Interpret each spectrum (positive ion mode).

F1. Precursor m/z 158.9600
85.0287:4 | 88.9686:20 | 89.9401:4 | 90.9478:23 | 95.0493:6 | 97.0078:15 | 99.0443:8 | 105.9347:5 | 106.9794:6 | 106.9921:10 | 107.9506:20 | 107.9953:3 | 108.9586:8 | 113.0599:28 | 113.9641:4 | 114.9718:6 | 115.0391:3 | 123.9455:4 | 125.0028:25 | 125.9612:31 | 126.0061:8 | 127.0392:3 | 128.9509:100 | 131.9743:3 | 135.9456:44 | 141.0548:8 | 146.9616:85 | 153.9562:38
Likely inorganic or metal-containing ion. Confidence 0.80. Retention 129 s.

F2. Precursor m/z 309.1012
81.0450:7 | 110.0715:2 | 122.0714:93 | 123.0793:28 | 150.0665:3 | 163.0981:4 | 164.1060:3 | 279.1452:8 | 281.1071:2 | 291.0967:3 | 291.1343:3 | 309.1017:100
[M+H]+ of C13H16N4O3S; best candidate, uncertain: cycotiamine, CC(=C1CCOC(=O)S1)N(C=O)Cc1cnc(C)nc1N. Confidence 0.53. Retention 130 s.
Possible structures for C13H16N4O3S [M+H]+ (probability): cycotiamine, CC(=C1CCOC(=O)S1)N(C=O)Cc1cnc(C)nc1N: 0.53 | none of these: 0.47
Fragment ions: 81.0450 = C4H5N2+ | 122.0714 = C6H8N3+ | 123.0793 = C6H9N3+• | 163.0981 = C8H11N4+ | 309.1017 = C13H17N4O3S+ (precursor)

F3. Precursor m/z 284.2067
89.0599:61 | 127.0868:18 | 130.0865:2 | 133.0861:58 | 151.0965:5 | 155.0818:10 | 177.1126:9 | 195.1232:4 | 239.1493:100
[M+NH4]+ of C12H26O6; best candidate, uncertain: 3,6,9,12,15-Pentaoxaheptadecan-1-ol, CCOCCOCCOCCOCCOCCO. Confidence 0.54. Retention 138 s.
Possible structures for C12H26O6 [M+NH4]+ (probability): 3,6,9,12,15-Pentaoxaheptadecan-1-ol, CCOCCOCCOCCOCCOCCO: 0.54 | none of these: 0.46
Fragment ions: 89.0599 = C4H9O2+ | 133.0861 = C6H13O3+ | 151.0965 = C6H15O4+ | 239.1493 = C10H23O6+ loss of C2H7N

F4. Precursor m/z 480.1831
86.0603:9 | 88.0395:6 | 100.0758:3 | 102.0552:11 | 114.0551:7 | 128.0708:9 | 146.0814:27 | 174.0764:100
Formula candidates: C18H30N3O12+ 0.83. Top candidate: [M+H]+ of C18H29N3O12. If C18H30N3O12+: fragments: 174.0764 C7H12NO4+, 146.0814 C6H12NO3+, 128.0708 C6H10NO2+, 114.0551 C5H8NO2+, 102.0552 C4H8NO2+, 88.0395 C3H6NO2+, 86.0603 C4H8NO+. Retention 140 s.

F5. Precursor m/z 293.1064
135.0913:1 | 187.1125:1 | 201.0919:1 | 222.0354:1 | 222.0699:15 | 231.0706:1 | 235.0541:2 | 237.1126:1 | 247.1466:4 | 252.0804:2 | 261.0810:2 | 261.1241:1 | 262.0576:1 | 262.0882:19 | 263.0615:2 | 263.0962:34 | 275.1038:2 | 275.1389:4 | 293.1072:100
Mass differences fit CH2O to 263.0962. Formula candidates: C13H17N4O2S+ 0.10. Retention 142 s.

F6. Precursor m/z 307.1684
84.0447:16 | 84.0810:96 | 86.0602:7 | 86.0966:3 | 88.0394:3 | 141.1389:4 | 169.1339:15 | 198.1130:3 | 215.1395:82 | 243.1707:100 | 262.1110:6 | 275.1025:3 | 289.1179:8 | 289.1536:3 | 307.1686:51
Formula candidates: C13H27N2O4S+ 0.81. Top candidate: [M+H]+ of C13H26N2O4S. If C13H27N2O4S+: peaks explained: 262.1110 C11H20NO4S+, 243.1707 C12H23N2O3+, 215.1395 C10H19N2O3+, 169.1339 C9H17N2O+, 86.0602 C4H8NO+, 84.0810 C5H10N+, 84.0447 C4H6NO+. Retention 149 s.

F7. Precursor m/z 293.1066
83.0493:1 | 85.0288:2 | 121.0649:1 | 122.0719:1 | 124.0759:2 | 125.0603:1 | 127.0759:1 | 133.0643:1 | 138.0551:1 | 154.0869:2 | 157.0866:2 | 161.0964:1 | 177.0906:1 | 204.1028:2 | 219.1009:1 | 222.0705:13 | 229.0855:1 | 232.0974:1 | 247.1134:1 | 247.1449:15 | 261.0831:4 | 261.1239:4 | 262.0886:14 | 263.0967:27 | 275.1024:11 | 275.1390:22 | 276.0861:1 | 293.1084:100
Mass differences fit CH2O to 263.0967. Fragments with one fitting formula: 157.0866 C8H13O3+, 154.0869 C8H12NO2+, 124.0759 C7H10NO+, 85.0288 C4H5O2+. Retention 155 s.

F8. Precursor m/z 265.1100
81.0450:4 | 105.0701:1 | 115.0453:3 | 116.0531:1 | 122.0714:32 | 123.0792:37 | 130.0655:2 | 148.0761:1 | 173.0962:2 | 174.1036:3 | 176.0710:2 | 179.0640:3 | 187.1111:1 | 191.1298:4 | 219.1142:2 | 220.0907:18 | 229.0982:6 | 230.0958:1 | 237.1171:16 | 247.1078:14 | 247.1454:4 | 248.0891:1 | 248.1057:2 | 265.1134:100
Fragments with one fitting formula: 122.0714 C6H8N3+, 81.0450 C4H5N2+. Retention 160 s.

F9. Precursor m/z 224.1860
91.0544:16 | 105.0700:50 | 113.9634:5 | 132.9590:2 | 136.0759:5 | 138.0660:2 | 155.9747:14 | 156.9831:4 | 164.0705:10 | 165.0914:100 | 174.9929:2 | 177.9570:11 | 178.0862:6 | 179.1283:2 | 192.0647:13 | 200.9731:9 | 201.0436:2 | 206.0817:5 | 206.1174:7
Ion formula probably C10H26NO4+. This spectrum alone may not be enough to confirm it. Retention 161 s.

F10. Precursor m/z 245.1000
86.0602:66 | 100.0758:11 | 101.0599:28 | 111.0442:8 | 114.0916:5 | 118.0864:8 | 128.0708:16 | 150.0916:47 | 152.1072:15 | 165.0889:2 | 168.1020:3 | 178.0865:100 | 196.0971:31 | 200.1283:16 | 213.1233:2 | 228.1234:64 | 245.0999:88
The ion is C9H18NaO6+. Another ion of the same compound would help confirm this. Much of the strong signal is not assigned to this ion. Retention 164 s.

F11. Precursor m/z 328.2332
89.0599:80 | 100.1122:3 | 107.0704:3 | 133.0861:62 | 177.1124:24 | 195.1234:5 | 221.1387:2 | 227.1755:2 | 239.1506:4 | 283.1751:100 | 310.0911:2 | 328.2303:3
[M+NH4]+ of C14H30O7; best candidate, uncertain: CCOCCOCCOCCOCCOCCOCCO. Confidence 0.63. Retention 169 s.
Possible structures for C14H30O7 [M+NH4]+ (probability): CCOCCOCCOCCOCCOCCOCCO: 0.63 | none of these: 0.37
Fragment ions: 89.0599 = C4H9O2+ | 133.0861 = C6H13O3+ | 177.1124 = C8H17O4+ | 195.1234 = C8H19O5+ | 283.1751 = C12H27O7+ loss of C2H7N | 328.2303 = C14H34NO7+ (precursor)

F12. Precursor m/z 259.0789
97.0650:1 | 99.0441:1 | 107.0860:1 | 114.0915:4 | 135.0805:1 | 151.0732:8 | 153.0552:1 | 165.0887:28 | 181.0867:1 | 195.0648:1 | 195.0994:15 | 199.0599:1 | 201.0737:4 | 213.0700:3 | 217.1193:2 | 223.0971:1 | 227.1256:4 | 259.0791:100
Likely formula C9H16O7 ([M+Na]+, ion C9H16NaO7+). Another ion of the same compound would help confirm this. Confidence 0.79. Retention 170 s.
Fragment ions: 151.0732 = C7H12NaO2+ | 201.0737 = C7H14NaO5+ loss of C2H2O2 | 259.0791 = C9H16NaO7+ (precursor)

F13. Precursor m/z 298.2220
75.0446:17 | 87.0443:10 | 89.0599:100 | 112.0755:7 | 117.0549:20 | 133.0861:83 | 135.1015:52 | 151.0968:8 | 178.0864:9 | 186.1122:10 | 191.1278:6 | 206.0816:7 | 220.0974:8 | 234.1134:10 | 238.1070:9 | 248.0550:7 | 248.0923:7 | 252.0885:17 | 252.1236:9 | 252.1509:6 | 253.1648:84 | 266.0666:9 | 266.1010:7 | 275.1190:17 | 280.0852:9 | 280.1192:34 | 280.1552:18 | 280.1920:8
Likely formula C13H28O6 ([M+NH4]+, ion C13H32NO6+). Confidence 0.84. Retention 184 s.
Fragment ions: 75.0446 = C3H7O2+ | 87.0443 = C4H7O2+ | 89.0599 = C4H9O2+ | 117.0549 = C5H9O3+ | 133.0861 = C6H13O3+ | 135.1015 = C6H15O3+ | 151.0968 = C6H15O4+ | 253.1648 = C11H25O6+ loss of C2H7N

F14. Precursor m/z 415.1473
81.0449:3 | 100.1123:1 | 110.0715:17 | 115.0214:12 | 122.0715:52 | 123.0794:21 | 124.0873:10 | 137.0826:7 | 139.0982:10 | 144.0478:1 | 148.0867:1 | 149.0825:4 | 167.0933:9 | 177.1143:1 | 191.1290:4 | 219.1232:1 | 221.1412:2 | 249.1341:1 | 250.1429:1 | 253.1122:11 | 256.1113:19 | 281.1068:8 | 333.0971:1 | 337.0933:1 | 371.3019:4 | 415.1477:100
Fragments with one fitting formula: 167.0933 C7H11N4O+, 149.0825 C7H9N4+, 139.0982 C6H11N4+, 137.0826 C6H9N4+, 124.0873 C6H10N3+, 122.0715 C6H8N3+, 110.0715 C5H8N3+, 81.0449 C4H5N2+. Formula candidates: C17H27N4O4S2+ 0.16. Retention 184 s.

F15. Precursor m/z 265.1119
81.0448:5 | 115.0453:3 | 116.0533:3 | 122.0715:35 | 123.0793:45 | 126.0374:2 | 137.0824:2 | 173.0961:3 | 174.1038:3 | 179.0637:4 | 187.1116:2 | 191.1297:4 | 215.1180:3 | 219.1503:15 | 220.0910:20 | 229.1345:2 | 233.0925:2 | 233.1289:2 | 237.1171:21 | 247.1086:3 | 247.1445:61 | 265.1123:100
Ion formula probably C12H17N4OS+. Confidence 0.60. Retention 185 s.
Fragment ions: 81.0448 = C4H5N2+ | 116.0533 = C5H10NS+ | 122.0715 = C6H8N3+ | 123.0793 = C6H9N3+• | 179.0637 = C9H11N2S+ loss of C3H6N2O | 191.1297 = C10H15N4+ loss of C2H2OS | 220.0910 = C11H14N3S+ loss of CH3NO | 237.1171 = C11H17N4S+ loss of CO | 265.1123 = C12H17N4OS+ (precursor)

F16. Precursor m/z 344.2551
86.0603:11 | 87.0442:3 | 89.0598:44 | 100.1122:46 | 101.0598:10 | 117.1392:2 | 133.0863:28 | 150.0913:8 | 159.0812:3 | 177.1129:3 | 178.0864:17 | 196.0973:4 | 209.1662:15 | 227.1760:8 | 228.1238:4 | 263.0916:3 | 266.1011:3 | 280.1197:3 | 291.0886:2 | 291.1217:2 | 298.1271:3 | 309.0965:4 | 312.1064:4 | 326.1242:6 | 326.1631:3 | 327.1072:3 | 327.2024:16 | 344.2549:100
Likely formula C17H33N3O4 ([M+H]+, ion C17H34N3O4+). Confidence 0.85. Retention 188 s.
Fragment ions: 86.0603 = C4H8NO+ | 87.0442 = C4H7O2+ | 100.1122 = C6H14N+ | 101.0598 = C5H9O2+ | 117.1392 = C6H17N2+ | 150.0913 = C9H12NO+ | 159.0812 = C11H11O+ | 178.0864 = C10H12NO2+ | 227.1760 = C12H23N2O2+ | 228.1238 = C11H18NO4+ | 344.2549 = C17H34N3O4+ (precursor)

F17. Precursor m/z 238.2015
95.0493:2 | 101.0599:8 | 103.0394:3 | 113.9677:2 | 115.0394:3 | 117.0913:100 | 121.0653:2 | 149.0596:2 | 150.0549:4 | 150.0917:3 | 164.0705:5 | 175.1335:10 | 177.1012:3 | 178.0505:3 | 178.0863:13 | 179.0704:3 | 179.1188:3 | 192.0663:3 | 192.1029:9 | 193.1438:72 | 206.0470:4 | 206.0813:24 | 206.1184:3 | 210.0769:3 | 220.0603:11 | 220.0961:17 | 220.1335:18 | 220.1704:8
Likely formula C11H24O4 ([M+NH4]+, ion C11H28NO4+). This scan alone may not settle the call. Confidence 0.81. Retention 196 s.
Fragment ions: 101.0599 = C5H9O2+ | 117.0913 = C6H13O2+ | 175.1335 = C9H19O3+ loss of C2H9NO | 193.1438 = C9H21O4+ loss of C2H7N

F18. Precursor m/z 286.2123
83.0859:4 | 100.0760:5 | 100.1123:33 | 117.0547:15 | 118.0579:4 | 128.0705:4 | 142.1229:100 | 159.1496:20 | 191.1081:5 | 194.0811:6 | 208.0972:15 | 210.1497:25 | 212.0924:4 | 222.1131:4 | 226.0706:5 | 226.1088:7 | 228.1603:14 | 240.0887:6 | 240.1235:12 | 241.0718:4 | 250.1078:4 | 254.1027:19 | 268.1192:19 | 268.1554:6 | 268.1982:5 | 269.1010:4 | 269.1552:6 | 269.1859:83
Likely formula C14H27N3O3 ([M+H]+, ion C14H28N3O3+). Confidence 0.81. Retention 197 s.
Fragment ions: 83.0859 = C6H11+ | 100.0760 = C5H10NO+ | 100.1123 = C6H14N+ | 117.0547 = C5H9O3+ | 128.0705 = C6H10NO2+ | 142.1229 = C8H16NO+ | 159.1496 = C8H19N2O+ | 210.1497 = C12H20NO2+ loss of C2H8N2O | 228.1603 = C12H22NO3+ loss of C2H6N2 | 269.1859 = C14H25N2O3+ loss of NH3

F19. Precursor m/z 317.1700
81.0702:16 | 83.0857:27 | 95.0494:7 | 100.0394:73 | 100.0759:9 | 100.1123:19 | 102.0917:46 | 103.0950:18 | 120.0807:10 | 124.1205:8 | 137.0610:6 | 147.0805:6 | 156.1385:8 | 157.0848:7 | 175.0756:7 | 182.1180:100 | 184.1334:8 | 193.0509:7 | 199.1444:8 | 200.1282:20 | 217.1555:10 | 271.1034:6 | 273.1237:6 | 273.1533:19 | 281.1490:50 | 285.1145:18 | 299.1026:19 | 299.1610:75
[M+H]+ of C14H24N2O6; best candidate, uncertain: O=C(O)CCC(=O)NCCCCCCNC(=O)CCC(=O)O. Confidence 0.67. Retention 201 s.
Possible structures for C14H24N2O6 [M+H]+ (probability): O=C(O)CCC(=O)NCCCCCCNC(=O)CCC(=O)O: 0.67 | none of these: 0.33
Fragment ions: 81.0702 = C6H9+ | 83.0857 = C6H11+ | 95.0494 = C6H7O+ | 100.0394 = C4H6NO2+ | 100.0759 = C5H10NO+ | 100.1123 = C6H14N+ | 102.0917 = C5H12NO+ | 120.0807 = C8H10N+ | 147.0805 = C10H11O+ | 156.1385 = C9H18NO+ | 175.0756 = C11H11O2+ | 182.1180 = C10H16NO2+ | 184.1334 = C10H18NO2+ | 199.1444 = C10H19N2O2+ | 200.1282 = C10H18NO3+ | 217.1555 = C10H21N2O3+ | 281.1490 = C14H21N2O4+ loss of 2 H2O | 299.1610 = C14H23N2O5+ loss of H2O

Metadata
Sample origin: Pseudo-nitzschia multiseries
Acquired on: Q-Exactive
Extract: filtered (DOM)
Material: culture dissolved organic matter
Dataset: Pseudonitzschia Metabolomes
